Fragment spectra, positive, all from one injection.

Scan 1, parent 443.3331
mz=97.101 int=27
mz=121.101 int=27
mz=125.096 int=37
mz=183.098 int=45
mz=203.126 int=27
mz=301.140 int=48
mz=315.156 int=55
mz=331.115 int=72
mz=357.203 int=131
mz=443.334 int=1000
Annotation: Likely formula C23H48O6 ([M+Na]+, ion C23H48NaO6+). Likely class: Organooxygen compounds. Another ion of the same compound would help confirm this. It comes off at 10.6 min.
Peaks:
  443.334 C23H48NaO6+ precursor
  183.098 C8H16NaO3+
  125.096 C8H13O+
  121.101 C9H13+
  97.101 C7H13+

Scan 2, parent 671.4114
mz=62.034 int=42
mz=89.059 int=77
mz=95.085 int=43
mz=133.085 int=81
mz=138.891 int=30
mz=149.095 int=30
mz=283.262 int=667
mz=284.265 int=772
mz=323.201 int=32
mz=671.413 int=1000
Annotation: Tentative composition C37H60NaO9+. Another ion of the same compound would help confirm this. It comes off at 10.9 min.

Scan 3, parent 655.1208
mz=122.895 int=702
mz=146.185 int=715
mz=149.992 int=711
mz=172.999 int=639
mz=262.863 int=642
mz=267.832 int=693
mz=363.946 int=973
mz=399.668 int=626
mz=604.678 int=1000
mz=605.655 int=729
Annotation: Reads as inorganic or metal-containing ion. It comes off at 11.3 min.

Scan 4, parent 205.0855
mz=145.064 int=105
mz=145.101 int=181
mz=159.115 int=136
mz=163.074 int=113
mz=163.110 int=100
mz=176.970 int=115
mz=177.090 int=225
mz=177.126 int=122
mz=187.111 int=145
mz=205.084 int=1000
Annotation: Composition C12H13O3+; not identified further. A better scan would help confirm this. It comes off at 14.9 min.

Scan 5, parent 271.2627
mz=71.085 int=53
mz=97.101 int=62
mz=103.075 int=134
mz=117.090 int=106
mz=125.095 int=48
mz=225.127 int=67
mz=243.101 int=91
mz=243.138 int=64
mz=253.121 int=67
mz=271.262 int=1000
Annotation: Composition C17H35O2+; not identified further. It comes off at 15.4 min.

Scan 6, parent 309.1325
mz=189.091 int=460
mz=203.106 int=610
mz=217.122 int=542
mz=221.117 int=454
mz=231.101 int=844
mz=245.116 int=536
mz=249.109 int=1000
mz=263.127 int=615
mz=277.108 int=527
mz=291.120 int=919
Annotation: Precursor loses CH2O2 to 263.127, CH2O2 + H2O to 245.116. No confident formula. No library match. It comes off at 15.8 min.

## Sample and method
Mass spectrometer: Q Exactive
Run type: standard
Dataset: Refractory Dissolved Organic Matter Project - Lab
Keywords: dissolved organic matter
Repository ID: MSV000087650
